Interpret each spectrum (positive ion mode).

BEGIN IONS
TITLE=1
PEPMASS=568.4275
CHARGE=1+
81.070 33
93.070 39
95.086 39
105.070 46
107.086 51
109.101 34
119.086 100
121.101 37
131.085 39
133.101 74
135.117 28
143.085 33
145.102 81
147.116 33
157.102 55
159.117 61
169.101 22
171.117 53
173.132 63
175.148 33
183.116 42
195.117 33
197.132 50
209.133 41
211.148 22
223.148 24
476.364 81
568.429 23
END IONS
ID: Fragments with one fitting formula: 173.132 C13H17+, 171.117 C13H15+, 169.101 C13H13+, 159.117 C12H15+, 157.102 C12H13+, 147.116 C11H15+, 145.102 C11H13+, 143.085 C11H11+, 135.117 C10H15+, 133.101 C10H13+, 131.085 C10H11+, 121.101 C9H13+, 119.086 C9H11+, 109.101 C8H13+, 107.086 C8H11+, 105.070 C8H9+, 95.086 C7H11+, 93.070 C7H9+, 81.070 C6H9+. Formula candidates: C36H59NO2P+ (100% of fragment height). RT = 11.9 min

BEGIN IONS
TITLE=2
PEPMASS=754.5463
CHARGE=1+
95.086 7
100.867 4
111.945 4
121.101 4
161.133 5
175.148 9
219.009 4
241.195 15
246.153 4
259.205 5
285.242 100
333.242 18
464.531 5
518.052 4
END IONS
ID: Formula candidates: C42H76NO10+ (77% of fragment height). Top candidate: [M+H]+ of C42H75NO10. If C42H76NO10+: fragment formulas: 333.242 C21H33O3+, 285.242 C17H33O3+, 259.205 C18H27O+, 241.195 C18H25+, 175.148 C13H19+, 161.133 C12H17+, 95.086 C7H11+. RT = 12.3 min

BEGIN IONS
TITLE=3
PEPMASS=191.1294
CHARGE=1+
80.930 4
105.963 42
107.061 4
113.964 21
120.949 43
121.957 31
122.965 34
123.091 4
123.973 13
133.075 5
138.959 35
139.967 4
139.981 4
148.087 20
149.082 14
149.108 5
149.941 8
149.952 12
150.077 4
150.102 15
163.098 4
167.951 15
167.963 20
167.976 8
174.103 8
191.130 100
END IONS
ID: Best ion formula, uncertain: C10H15N4+. This spectrum alone may not be enough to confirm it. Some main peaks are unassigned, so the spectrum may be mixed. RT = 13.1 min

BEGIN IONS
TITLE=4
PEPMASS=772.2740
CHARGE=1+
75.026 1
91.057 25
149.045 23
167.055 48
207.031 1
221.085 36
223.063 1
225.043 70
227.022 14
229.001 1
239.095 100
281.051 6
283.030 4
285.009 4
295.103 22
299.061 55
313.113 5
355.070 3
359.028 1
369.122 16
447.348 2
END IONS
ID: Likely siloxane background ion. Confidence 0.95. RT = 12.6 min

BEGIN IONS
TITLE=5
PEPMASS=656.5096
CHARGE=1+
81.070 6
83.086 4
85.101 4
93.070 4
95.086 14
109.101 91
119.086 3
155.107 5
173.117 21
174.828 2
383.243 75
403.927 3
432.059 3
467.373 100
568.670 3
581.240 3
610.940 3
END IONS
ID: Best ion formula, uncertain: C37H70NO8+. RT = 12.5 min.
Fragment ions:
  81.070 C6H9+
  83.086 C6H11+
  95.086 C7H11+
  109.101 C8H13+
  155.107 C9H15O2+
  173.117 C9H17O3+
  383.243 C21H35O6+
  467.373 C28H51O5+

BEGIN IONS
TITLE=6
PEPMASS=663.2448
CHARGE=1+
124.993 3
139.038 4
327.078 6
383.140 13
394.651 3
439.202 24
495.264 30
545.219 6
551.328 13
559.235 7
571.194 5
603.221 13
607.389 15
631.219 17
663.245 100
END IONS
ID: Neutral losses: CH4O to 631.219, C2H4O2 to 603.221. RT = 11.3 min

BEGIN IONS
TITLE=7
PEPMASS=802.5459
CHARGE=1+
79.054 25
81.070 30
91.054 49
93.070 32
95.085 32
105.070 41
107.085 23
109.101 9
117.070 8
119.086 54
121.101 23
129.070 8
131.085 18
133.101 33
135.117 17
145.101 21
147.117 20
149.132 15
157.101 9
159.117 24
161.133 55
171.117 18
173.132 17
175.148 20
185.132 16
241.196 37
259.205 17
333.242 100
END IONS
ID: Fragments with one fitting formula: 173.132 C13H17+, 171.117 C13H15+, 161.133 C12H17+, 159.117 C12H15+, 157.101 C12H13+, 149.132 C11H17+, 147.117 C11H15+, 145.101 C11H13+, 135.117 C10H15+, 133.101 C10H13+, 131.085 C10H11+, 129.070 C10H9+, 121.101 C9H13+, 119.086 C9H11+, 117.070 C9H9+, 109.101 C8H13+, 107.085 C8H11+, 105.070 C8H9+, 95.085 C7H11+, 93.070 C7H9+, 91.054 C7H7+, 81.070 C6H9+, 79.054 C6H7+. Commonly read as 91.054 (benzyl or tropylium), though other structures fit. RT = 11.7 min

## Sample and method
Source given for the study: environmental samples
Mass spectrometer: Q Exactive
This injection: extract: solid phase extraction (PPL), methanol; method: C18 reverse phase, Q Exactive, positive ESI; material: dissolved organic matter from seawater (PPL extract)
Project: Lab ETNP 2017 and 2018
